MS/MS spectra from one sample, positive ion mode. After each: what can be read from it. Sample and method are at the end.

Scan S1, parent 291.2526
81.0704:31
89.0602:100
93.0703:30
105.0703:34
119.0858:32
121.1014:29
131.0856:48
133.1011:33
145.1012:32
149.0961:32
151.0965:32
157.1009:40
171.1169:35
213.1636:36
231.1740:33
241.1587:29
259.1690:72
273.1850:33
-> Peaks explained: 151.0965 C6H15O4+, 133.1011 C10H13+, 119.0858 C9H11+, 105.0703 C8H9+. Tentatively 2-[2-(2-decoxyethoxy)ethoxy]ethanol, CCCCCCCCCCOCCOCCOCCO or a related isomer (C16H34O4, [M+H]+). RT = 622 s

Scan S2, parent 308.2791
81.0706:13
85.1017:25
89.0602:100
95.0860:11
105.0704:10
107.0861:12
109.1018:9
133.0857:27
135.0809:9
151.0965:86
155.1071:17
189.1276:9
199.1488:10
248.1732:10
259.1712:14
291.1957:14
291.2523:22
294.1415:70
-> Mass differences fit NH3 to 291.2523. Ion formula probably C16H38NO4+. Another ion of the same compound would help confirm this. RT = 622 s

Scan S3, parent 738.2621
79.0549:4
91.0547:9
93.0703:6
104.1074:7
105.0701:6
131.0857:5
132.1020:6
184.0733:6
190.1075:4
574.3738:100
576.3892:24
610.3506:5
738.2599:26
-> Fragments with one fitting formula: 132.1020 C6H14NO2+, 105.0701 C8H9+, 104.1074 C5H14NO+, 93.0703 C7H9+, 91.0547 C7H7+. RT = 623 s

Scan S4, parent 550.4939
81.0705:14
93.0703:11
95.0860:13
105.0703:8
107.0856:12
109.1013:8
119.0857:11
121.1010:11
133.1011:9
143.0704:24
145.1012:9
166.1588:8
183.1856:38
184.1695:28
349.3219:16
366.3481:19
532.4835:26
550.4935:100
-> Fragments: 532.4835 C33H62N3O2+, 184.1695 C11H22NO+, 183.1856 C11H23N2+, 143.0704 C7H11O3+. Ion C33H64N3O3+, likely [M+H]+ of C33H63N3O3; structure open. RT = 623 s

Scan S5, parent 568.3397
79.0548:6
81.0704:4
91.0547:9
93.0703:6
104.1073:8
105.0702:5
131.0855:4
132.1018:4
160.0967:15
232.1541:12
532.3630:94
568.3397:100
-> Fragments with one fitting formula: 105.0702 C8H9+, 104.1073 C5H14NO+, 93.0703 C7H9+, 91.0547 C7H7+, 79.0548 C6H7+. RT = 624 s

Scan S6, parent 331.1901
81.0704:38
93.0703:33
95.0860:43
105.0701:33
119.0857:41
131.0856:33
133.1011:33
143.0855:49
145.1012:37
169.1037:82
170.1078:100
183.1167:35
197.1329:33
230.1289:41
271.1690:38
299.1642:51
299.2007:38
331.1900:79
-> Mass differences fit CH4O to 299.1642, C2H4O2 to 271.1690. Fragment formulas: 299.1642 C19H23O3+, 143.0855 C11H11+, 119.0857 C9H11+, 95.0860 C7H11+. Ion formula C20H27O4+; adduct and structure open. RT = 625 s

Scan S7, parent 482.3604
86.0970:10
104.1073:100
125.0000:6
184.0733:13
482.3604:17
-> Main product ions: 184.0733 C5H15NO4P+, 104.1073 C5H14NO+. Probably LPC O-16:0, C24H52NO6P, as [M+H]+. RT = 625 s

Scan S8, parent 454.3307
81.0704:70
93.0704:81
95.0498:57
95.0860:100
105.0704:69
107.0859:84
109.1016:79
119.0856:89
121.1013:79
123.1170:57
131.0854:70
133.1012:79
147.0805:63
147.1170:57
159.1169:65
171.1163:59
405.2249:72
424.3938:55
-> Fragments: 119.0856 C9H11+, 107.0859 C8H11+, 95.0860 C7H11+. Ion C29H44NO3+, likely [M+NH4]+ of C29H40O3; structure open. RT = 626 s

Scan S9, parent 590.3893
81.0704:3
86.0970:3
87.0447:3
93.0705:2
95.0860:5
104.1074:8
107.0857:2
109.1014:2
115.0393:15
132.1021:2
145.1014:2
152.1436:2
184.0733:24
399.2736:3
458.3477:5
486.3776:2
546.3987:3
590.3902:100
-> Mass differences fit C5H8O4 to 458.3477. Fragments with one fitting formula: 115.0393 C5H7O3+, 104.1074 C5H14NO+, 95.0860 C7H11+, 87.0447 C4H7O2+, 86.0970 C5H12N+. RT = 626 s

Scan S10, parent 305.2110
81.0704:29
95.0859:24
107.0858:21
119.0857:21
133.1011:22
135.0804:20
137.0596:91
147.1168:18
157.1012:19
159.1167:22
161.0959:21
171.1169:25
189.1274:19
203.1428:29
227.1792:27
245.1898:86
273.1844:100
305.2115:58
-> Mass differences fit C2H4O2 to 245.1898. Fragment formulas: 245.1898 C17H25O+, 137.0596 C8H9O2+. Ion formula C19H29O3+; adduct and structure open. RT = 628 s

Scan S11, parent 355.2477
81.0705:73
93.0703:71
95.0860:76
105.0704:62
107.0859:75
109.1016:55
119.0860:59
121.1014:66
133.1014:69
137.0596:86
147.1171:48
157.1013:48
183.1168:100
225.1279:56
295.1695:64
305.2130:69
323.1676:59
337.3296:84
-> Fragment formulas: 183.1168 C14H15+, 137.0596 C8H9O2+. [M+H]+ of C20H34O5, probably CC1CCC2(CO)C(C(=O)O)=CCCC2C1(C)CCC(CO)CCO. RT = 628 s.
Ranked candidates for C20H34O5 [M+H]+: CC1CCC2(CO)C(C(=O)O)=CCCC2C1(C)CCC(CO)CCO (75%) | C=C1CC2OC(C3C(C(C)C)CC(O)C(C)(O)C23)C(C)(O)CCC1O (8%) | other (17%)

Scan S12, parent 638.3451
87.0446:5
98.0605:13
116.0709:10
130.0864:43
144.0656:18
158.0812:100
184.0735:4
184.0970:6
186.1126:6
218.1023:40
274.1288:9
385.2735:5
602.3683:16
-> Fragments with one fitting formula: 158.0812 C7H12NO3+, 144.0656 C6H10NO3+, 130.0864 C6H12NO2+, 116.0709 C5H10NO2+, 98.0605 C5H8NO+. Candidate ion formulas, none certain: C33H53NO9P+ (91% of fragment height). RT = 630 s

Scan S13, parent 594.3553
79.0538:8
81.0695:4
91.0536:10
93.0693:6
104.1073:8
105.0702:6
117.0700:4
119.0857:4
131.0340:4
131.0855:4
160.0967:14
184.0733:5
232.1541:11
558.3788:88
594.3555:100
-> Fragments with one fitting formula: 105.0702 C8H9+, 104.1073 C5H14NO+. RT = 631 s

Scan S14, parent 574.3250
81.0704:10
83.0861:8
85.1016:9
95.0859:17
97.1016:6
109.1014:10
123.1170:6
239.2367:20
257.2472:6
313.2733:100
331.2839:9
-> Peaks explained: 239.2367 C16H31O+, 109.1014 C8H13+, 95.0859 C7H11+, 85.1016 C6H13+, 83.0861 C6H11+, 81.0704 C6H9+. Ion formula C25H52NO11S+; adduct and structure open. RT = 634 s

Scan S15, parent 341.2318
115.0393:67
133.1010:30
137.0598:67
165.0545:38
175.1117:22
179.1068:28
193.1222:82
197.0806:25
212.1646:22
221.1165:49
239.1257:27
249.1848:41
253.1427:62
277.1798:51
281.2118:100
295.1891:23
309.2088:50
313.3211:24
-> Mass differences fit C2H4O2 to 281.2118. Fragment formulas: 281.2118 C17H29O3+, 277.1798 C17H25O3+, 249.1848 C16H25O2+, 193.1222 C12H17O2+, 137.0598 C8H9O2+, 115.0393 C5H7O3+. Ion C19H33O5+, likely [M+H]+ of C19H32O5; structure open. RT = 634 s

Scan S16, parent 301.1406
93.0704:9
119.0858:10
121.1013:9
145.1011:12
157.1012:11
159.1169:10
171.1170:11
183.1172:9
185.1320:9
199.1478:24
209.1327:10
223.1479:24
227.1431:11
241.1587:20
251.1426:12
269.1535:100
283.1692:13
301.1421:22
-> Fragment formulas: 227.1431 C16H19O+, 199.1478 C15H19+, 157.1012 C12H13+, 145.1011 C11H13+. Ion C16H22NaO4+, likely [M+Na]+ of C16H22O4; structure open. RT = 634 s

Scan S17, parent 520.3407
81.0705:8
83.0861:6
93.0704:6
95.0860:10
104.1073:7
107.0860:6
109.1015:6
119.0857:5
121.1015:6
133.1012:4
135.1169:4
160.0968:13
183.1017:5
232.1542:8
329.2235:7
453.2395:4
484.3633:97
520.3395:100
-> Fragments with one fitting formula: 160.0968 C7H14NO3+, 121.1015 C9H13+, 104.1073 C5H14NO+, 95.0860 C7H11+, 81.0705 C6H9+. RT = 636 s

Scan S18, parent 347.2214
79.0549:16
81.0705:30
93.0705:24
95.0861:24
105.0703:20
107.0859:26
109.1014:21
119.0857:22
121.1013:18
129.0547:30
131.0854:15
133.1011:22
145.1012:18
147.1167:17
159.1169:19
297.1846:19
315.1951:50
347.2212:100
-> Mass differences fit CH4O to 315.1951. Assigned ions: 129.0547 C6H9O3+, 107.0859 C8H11+, 81.0705 C6H9+. Ion formula C21H31O4+; adduct and structure open. RT = 637 s

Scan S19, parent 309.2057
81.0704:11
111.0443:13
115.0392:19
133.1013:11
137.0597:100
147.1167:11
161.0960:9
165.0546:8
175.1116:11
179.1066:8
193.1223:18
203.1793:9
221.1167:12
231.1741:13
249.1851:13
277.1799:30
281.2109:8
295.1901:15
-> Mass differences fit CH4O to 277.1799, C2H4O2 to 249.1851. Fragments: 295.1901 C17H27O4+, 277.1799 C17H25O3+, 249.1851 C16H25O2+, 193.1223 C12H17O2+, 137.0597 C8H9O2+, 115.0392 C5H7O3+. Ion C18H29O4+, likely [M+H]+ of C18H28O4; structure open. RT = 638 s

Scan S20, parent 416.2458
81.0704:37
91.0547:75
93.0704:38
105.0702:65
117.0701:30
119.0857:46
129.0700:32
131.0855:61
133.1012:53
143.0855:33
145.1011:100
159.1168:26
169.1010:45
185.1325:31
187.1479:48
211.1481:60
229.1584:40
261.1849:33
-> Fragment formulas: 211.1481 C16H19+, 145.1011 C11H13+, 133.1012 C10H13+, 131.0855 C10H11+, 105.0702 C8H9+, 91.0547 C7H7+. Ion C21H38NO5S+, likely [M+NH4]+ of C21H34O5S; structure open. RT = 638 s

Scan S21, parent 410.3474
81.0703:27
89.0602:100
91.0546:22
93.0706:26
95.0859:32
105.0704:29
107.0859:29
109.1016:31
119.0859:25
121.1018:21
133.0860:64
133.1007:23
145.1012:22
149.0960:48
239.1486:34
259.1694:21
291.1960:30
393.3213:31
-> Mass differences fit NH3 to 393.3213. Tentatively 2-[2-[2-[2-(2-undecoxyethoxy)ethoxy]ethoxy]ethoxy]ethanol, CCCCCCCCCCCOCCOCCOCCOCCOCCO or a related isomer (C21H44O6, [M+NH4]+). Likely class: Organooxygen compounds. This scan alone may not settle the call. RT = 639 s.
Ranked candidates for C21H44O6 [M+NH4]+: 2-[2-[2-[2-(2-undecoxyethoxy)ethoxy]ethoxy]ethoxy]ethanol, CCCCCCCCCCCOCCOCCOCCOCCOCCO (60%) | CC(C)CCCCCCCCOCCOCCOCCOCCOCCO (4%) | other (36%)

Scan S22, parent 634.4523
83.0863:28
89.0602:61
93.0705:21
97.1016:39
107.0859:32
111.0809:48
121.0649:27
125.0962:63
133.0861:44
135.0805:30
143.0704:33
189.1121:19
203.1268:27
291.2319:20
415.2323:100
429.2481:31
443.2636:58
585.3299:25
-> Fragments: 125.0962 C8H13O+, 111.0809 C7H11O+, 89.0602 C4H9O2+. Ion formula C33H64NO10+; adduct and structure open. RT = 639 s

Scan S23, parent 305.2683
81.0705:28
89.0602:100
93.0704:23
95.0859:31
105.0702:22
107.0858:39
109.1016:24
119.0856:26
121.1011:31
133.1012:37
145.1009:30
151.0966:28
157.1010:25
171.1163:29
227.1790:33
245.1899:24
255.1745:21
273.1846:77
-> Fragment formulas: 151.0966 C6H15O4+, 133.1012 C10H13+, 121.1011 C9H13+, 107.0858 C8H11+, 95.0859 C7H11+, 81.0705 C6H9+. Tentatively 2-[2-(2-undecoxyethoxy)ethoxy]ethanol, CCCCCCCCCCCOCCOCCOCCO or a related isomer (C17H36O4, [M+H]+). Likely class: Organooxygen compounds. RT = 640 s.
Ranked candidates for C17H36O4 [M+H]+: 2-[2-(2-undecoxyethoxy)ethoxy]ethanol, CCCCCCCCCCCOCCOCCOCCO (42%) | other (58%)

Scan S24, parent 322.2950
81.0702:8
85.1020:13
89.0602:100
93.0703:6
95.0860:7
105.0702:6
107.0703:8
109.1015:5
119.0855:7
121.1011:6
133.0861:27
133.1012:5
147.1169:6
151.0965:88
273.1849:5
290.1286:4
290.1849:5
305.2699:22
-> Mass differences fit NH3 to 305.2699. Fragments: 305.2699 C17H37O4+, 151.0965 C6H15O4+. Tentatively 2-[2-(2-undecoxyethoxy)ethoxy]ethanol, CCCCCCCCCCCOCCOCCOCCO or a related isomer (C17H36O4, [M+NH4]+). Likely class: Organooxygen compounds. RT = 640 s.
Ranked candidates for C17H36O4 [M+NH4]+: 2-[2-(2-undecoxyethoxy)ethoxy]ethanol, CCCCCCCCCCCOCCOCCOCCO (66%) | 2-[2-[2-(9-methyldecoxy)ethoxy]ethoxy]ethanol, CC(C)CCCCCCCCOCCOCCOCCO (7%) | other (27%)

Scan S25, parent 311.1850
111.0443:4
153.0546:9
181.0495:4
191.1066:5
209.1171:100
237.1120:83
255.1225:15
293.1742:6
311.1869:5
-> Mass differences fit C4H8 to 255.1225. Fragment formulas: 255.1225 C13H19O5+, 237.1120 C13H17O4+, 209.1171 C12H17O3+, 153.0546 C8H9O3+. Ion C17H27O5+, likely [M+H]+ of C17H26O5; structure open. RT = 641 s

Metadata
Source given for the study: environmental samples
Mass spectrometer: Q Exactive
Preparation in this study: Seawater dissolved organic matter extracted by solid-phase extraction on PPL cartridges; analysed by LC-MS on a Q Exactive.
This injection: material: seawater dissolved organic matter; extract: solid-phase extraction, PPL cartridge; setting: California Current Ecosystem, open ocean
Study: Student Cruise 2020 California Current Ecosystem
